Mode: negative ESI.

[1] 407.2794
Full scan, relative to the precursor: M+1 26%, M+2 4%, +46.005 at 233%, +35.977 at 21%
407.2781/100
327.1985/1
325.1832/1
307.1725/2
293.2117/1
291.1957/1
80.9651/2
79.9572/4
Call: Ion formula probably C24H39O5-. A better scan would help confirm this. tR 311 s. Collision energy 30.

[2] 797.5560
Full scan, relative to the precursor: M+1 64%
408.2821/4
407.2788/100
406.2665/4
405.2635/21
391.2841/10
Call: C48H77O9-; most likely C48H78O9 as [M-H]-. No structure assigned. Class: Steroids and steroid derivatives. tR 310 s. Collision energy 30.
Peaks:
  m/z 391.2841 C24H39O4-
  m/z 405.2635 C24H37O5-
  m/z 407.2788 C24H39O5-

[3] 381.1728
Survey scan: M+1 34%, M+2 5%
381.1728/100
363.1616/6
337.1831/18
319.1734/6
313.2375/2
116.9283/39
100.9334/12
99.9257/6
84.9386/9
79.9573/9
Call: Reads as chromium adduct ion (CrC18H33O5-). tR 309 s. Collision energy 30.

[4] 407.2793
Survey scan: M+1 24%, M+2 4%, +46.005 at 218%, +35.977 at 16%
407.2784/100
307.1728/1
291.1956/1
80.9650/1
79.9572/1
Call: Ion formula probably C24H39O5-. Another ion of the same compound would help confirm this. tR 307 s. Collision energy 30.

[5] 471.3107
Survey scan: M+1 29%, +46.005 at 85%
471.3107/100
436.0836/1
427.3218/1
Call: C29H43O5-; most likely C29H44O5 as [M-H]-. No structure assigned. A better scan would help confirm this. tR 311 s. Collision energy 30.
Peaks:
  m/z 427.3218 C28H43O3- (CO2 lost)
  m/z 471.3107 C29H43O5- precursor

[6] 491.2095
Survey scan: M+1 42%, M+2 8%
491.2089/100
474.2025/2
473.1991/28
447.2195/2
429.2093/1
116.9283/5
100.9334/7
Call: Losses from the precursor: H2O to 473.1991. Candidate ion formulas, none certain: C26H35O7S-, score 0.46. tR 308 s. Collision energy 30.

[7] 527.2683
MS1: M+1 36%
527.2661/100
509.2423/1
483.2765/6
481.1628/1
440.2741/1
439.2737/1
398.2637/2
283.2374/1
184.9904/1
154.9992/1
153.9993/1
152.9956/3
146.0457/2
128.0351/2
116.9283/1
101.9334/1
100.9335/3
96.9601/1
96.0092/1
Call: Low-mass fragments fit 146.0457 C5H8NO4-, 128.0351 C5H6NO3-, 96.0092 C4H2NO2-. tR 311 s. Collision energy 30.

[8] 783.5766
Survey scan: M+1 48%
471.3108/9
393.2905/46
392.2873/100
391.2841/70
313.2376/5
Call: Composition C48H79O8-; not identified further. Some main peaks are unassigned, so the spectrum may be mixed. tR 309 s. Collision energy 30.

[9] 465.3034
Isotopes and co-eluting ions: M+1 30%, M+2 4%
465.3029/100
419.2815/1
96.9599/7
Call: C27H45O4S-; most likely C27H46O4S as [M-H]-. No structure assigned. A better scan would help confirm this. tR 306 s. Collision energy 30.
Candidates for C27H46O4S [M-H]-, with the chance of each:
  cholesterol sulfate, CC(C)CCCC(C)C1CCC2C3CC=C4CC(OS(=O)(=O)O)CCC4(C)C3CCC12C, p=0.32
  CC(C)CCCC(C)C1CCC2C3CC=C4C(OS(=O)(=O)O)CCCC4(C)C3CCC12C, p=0.12
  CC(CCC(C)(C)C)C1CCC2C3CC=C4CC(OS(=O)(=O)O)CCC4(C)C3CCC12C, p=0.08
  CC(C)CCCC(C)C1CC2C3CC=C4CC(OS(=O)(=O)O)CCC4(C)C3CCC2(C)C1, p=0.06
  CC(C)CCCC(C)C1CCC2C3CC=C4CCCC(OS(=O)(=O)O)C4(C)C3CCC12C, p=0.04
  not listed, p=0.38
Peaks:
  m/z 96.9599 HO4S-
  m/z 465.3029 C27H45O4S- precursor

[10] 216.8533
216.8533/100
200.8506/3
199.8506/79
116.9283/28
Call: Likely inorganic or metal-containing ion. tR 306 s. Collision energy 30.

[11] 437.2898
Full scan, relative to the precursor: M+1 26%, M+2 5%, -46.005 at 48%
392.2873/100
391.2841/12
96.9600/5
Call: Ion formula probably C25H41O6-. Some main peaks are unassigned, so the spectrum may be mixed. tR 308 s. Collision energy 30.

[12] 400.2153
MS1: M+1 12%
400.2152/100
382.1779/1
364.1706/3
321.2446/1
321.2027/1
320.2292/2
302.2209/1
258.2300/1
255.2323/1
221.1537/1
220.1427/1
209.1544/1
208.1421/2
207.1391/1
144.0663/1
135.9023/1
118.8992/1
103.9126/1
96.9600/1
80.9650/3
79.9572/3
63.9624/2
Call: Ion formula probably C20H34NO5S-. A better scan would help confirm this. tR 307 s. Collision energy 30.
Peaks:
  m/z 80.9650 HO3S-
  m/z 96.9600 HO4S-
  m/z 144.0663 C6H10NO3-
  m/z 207.1391 C13H19O2-
  m/z 209.1544 C13H21O2-
  m/z 221.1537 C14H21O2-
  m/z 255.2323 C16H31O2-
  m/z 364.1706 C20H28O4S-•
  m/z 400.2152 C20H34NO5S- precursor

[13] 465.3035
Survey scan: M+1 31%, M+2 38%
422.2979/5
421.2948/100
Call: Composition C27H45O4S-; not identified further. A better scan would help confirm this. Some main peaks are unassigned, so the spectrum may be mixed. tR 309 s. Collision energy 30.

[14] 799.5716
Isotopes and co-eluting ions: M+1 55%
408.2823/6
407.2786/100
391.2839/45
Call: Ion formula probably C48H79O9-. tR 308 s. Collision energy 30.
Peaks:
  m/z 391.2839 C24H39O4-
  m/z 407.2786 C24H39O5-

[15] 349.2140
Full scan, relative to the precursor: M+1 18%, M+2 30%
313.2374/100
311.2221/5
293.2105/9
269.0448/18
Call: C18H34ClO4-; most likely C18H34O4 as [M+Cl]-. No structure assigned. Class: Fatty Acyls. tR 306 s. Collision energy 30.
Candidates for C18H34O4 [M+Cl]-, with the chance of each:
  9-hydroxy-9-(5-pentyloxolan-2-yl)nonanoic acid, CCCCCC1CCC(C(O)CCCCCCCC(=O)O)O1, p=0.10
  not listed, p=0.90
Peaks:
  m/z 313.2374 C18H33O4- (HCl lost)

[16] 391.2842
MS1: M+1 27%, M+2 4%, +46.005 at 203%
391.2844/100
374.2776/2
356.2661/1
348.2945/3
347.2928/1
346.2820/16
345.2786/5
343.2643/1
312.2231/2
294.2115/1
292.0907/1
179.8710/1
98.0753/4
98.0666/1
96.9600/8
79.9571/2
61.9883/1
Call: Ion formula probably C24H39O4-. Possibly formed in the source. tR 308 s. Collision energy 30.

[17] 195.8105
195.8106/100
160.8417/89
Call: Likely inorganic or metal-containing ion. A better scan would help confirm this. tR 312 s. Collision energy 30.

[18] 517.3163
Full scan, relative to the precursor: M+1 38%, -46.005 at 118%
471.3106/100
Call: Ion formula probably C30H45O7-. tR 311 s. Collision energy 30.
Peaks:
  m/z 471.3106 C29H43O5- (CH2O2 lost)

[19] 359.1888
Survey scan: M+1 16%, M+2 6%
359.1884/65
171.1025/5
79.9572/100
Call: C18H31O5S-; most likely C18H32O5S as [M-H]-. No structure assigned. Class: Fatty Acyls. tR 310 s. Collision energy 30.
Candidates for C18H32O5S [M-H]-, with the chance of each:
  12-sulfooctadeca-9,12-dienoic acid, CCCCCC=C(CC=CCCCCCCCC(=O)O)S(=O)(=O)O, p=0.17
  CCCCCC=CC=CC(CCCCCCCC(=O)O)S(=O)(=O)O (in silico), p=0.09
  2-sulfooctadeca-9,12-dienoic acid, CCCCCC=CCC=CCCCCCCC(C(=O)O)S(=O)(=O)O, p=0.03
  CCCCCC=CC(C=CCCCCCCCC(=O)O)S(=O)(=O)O (in silico), p=0.03
  not listed, p=0.68
Peaks:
  m/z 171.1025 C9H15O3-
  m/z 359.1884 C18H31O5S- precursor

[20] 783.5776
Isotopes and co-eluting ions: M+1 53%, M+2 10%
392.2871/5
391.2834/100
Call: Composition C48H79O8-; not identified further. tR 308 s. Collision energy 30.

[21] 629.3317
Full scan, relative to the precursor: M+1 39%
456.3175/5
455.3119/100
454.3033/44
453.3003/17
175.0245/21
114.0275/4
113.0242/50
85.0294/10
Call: Ion formula probably C35H49O10-. Another ion of the same compound would help confirm this. Some main peaks are unassigned, so the spectrum may be mixed. tR 306 s. Collision energy 30.

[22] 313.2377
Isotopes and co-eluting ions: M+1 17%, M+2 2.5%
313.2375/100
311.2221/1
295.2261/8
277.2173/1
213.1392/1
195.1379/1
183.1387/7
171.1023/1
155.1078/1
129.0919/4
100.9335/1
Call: Composition C18H33O4-; not identified further. Class: Fatty Acyls. tR 309 s. Collision energy 30.
Peaks:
  m/z 129.0919 C7H13O2-
  m/z 155.1078 C9H15O2-
  m/z 171.1023 C9H15O3-
  m/z 183.1387 C11H19O2-
  m/z 195.1379 C12H19O2-
  m/z 277.2173 C18H29O2- (2 H2O lost)
  m/z 313.2375 C18H33O4- precursor

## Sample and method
Species: Mus musculus
Instrument: Thermo Orbitrap Exploris 120
Preparation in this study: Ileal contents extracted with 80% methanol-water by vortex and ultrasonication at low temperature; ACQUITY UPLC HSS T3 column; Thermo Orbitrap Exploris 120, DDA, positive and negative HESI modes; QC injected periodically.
Sample: treatment: sodium fluoride (gavage); material: ileal contents; extract: 80% methanol-water; dose: 24 mg/kg; time: 8 weeks; strain: C57BL/6J
Study: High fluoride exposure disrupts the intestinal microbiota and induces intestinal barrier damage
